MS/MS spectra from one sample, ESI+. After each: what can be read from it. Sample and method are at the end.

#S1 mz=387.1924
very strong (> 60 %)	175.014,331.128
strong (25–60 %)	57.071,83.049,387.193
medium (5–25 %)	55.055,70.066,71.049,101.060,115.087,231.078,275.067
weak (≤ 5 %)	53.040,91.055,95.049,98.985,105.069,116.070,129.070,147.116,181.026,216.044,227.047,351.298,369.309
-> Tentative composition C21H27N2O5+. (p = 0.75).
Assigned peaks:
  55.055 = C4H7+
  57.071 = C4H9+
  70.066 = C4H8N+
  71.049 = C4H7O+
  83.049 = C5H7O+
  101.060 = C5H9O2+
  115.087 = C5H11N2O+
  147.116 = C11H15+
  275.067 = C13H11N2O5+
  387.193 = C21H27N2O5+ (precursor)

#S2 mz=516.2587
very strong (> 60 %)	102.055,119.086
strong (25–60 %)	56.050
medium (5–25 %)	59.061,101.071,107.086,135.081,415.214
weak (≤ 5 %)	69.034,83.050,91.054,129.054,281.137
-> Low-mass fragments fit 135.081 C9H11O+, 119.086 C9H11+, 107.086 C8H11+, 102.055 C4H8NO2+, 101.071 C4H9N2O+, 59.061 C2H7N2+, 56.050 C3H6N+.

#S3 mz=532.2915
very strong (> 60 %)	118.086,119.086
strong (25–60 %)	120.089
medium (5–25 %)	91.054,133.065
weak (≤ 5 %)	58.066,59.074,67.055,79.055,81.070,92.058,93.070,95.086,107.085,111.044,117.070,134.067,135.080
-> Low-mass fragments fit 119.086 C9H11+, 118.086 C5H12NO2+, 91.054 C7H7+.

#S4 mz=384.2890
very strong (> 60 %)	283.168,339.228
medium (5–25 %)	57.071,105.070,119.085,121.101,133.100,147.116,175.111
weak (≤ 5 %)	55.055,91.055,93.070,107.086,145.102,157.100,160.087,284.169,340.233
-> Composition C25H38NO2+; not identified further.

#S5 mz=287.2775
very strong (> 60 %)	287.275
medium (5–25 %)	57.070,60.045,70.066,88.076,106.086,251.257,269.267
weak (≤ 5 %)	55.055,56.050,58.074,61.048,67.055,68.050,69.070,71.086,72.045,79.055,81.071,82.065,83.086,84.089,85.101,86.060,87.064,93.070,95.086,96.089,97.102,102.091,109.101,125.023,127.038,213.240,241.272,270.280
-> Tentative composition C17H36NO2+. What was isolated is the M+1 isotope of that ion. (p = 0.88).

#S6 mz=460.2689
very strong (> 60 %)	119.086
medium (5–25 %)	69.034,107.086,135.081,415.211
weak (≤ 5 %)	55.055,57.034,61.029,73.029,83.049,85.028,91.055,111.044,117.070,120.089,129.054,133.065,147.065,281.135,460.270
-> Tentative formulas, best first: C26H38NO6+ (score 0.82, explains 84%). If C26H38NO6+: main product ions: 415.211 C24H31O6+, 135.081 C9H11O+, 119.086 C9H11+, 107.086 C8H11+, 69.034 C4H5O+.

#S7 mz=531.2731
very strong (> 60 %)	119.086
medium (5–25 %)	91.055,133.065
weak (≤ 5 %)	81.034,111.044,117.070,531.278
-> Tentative formulas, best first: C33H39O6+ (score 0.75, explains 100%); C25H43N2O8S+ (score 0.10, explains 100%). If C33H39O6+: fragment formulas: 133.065 C9H9O+, 119.086 C9H11+, 91.055 C7H7+.

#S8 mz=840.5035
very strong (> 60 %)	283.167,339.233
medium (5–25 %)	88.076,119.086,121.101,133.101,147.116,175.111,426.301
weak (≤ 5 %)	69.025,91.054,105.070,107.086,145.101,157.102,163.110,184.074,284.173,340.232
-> Low-mass fragments fit 133.101 C10H13+, 121.101 C9H13+, 119.086 C9H11+, 88.076 C4H10NO+.

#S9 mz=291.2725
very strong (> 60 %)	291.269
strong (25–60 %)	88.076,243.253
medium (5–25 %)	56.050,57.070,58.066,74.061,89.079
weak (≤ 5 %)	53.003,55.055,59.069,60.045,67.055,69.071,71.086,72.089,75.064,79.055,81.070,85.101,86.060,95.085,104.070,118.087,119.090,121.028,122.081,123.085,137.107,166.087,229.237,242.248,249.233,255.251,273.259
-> Low-mass fragments fit 88.076 C4H10NO+, 74.061 C3H8NO+, 71.086 C5H11+, 57.070 C4H9+, 56.050 C3H6N+.

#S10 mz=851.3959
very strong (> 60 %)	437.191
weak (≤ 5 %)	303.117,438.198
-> Tentative composition C48H60NaO12+. (p = 0.65).
Assigned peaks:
  437.191 = C33H25O+

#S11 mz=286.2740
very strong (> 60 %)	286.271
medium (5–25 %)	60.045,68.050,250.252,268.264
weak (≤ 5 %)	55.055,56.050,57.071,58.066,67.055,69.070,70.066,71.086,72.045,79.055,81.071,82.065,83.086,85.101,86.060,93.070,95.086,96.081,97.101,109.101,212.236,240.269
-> Mass differences fit H2O to 268.264. Low-mass fragments fit 97.101 C7H13+, 86.060 C4H8NO+, 85.101 C6H13+, 83.086 C6H11+, 82.065 C5H8N+, 81.071 C6H9+, 71.086 C5H11+, 69.070 C5H9+, 68.050 C4H6N+, 67.055 C5H7+, 60.045 C2H6NO+, 58.066 C3H8N+, 57.071 C4H9+, 55.055 C4H7+.

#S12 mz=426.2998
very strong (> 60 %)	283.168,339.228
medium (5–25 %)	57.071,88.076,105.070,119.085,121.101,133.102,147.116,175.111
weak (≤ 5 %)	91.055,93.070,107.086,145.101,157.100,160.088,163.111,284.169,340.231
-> C27H40NO3+; most likely C27H39NO3 as [M+H]+. No structure assigned.

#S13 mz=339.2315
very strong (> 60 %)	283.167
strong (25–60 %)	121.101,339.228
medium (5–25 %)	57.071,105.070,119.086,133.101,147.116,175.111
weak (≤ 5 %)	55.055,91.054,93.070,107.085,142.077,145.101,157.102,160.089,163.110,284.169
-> Composition C23H31O2+; not identified further.

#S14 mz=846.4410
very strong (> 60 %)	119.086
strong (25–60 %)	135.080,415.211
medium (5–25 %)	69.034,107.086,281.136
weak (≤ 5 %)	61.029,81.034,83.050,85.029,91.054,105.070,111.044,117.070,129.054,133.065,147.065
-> Low-mass fragments fit 135.080 C9H11O+, 119.086 C9H11+, 107.086 C8H11+, 69.034 C4H5O+.

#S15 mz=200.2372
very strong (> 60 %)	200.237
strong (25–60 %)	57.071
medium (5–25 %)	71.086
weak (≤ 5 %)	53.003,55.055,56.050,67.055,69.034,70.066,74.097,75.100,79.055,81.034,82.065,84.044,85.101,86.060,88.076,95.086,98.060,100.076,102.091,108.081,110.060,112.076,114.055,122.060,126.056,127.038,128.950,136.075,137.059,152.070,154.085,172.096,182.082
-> Tentative composition C13H30N+. The call may need more than this one scan. (p = 0.70).
Assigned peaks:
  57.071 = C4H9+
  71.086 = C5H11+
  74.097 = C4H12N+
  85.101 = C6H13+
  200.237 = C13H30N+ (precursor)

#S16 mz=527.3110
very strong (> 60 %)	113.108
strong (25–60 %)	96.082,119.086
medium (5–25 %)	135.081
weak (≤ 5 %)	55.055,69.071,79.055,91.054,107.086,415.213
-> Tentative formulas, best first: C30H43N2O6+ (score 0.65, explains 100%). If C30H43N2O6+: fragment formulas: 135.081 C9H11O+, 119.086 C9H11+, 113.108 C6H13N2+, 96.082 C6H10N+, 69.071 C5H9+.
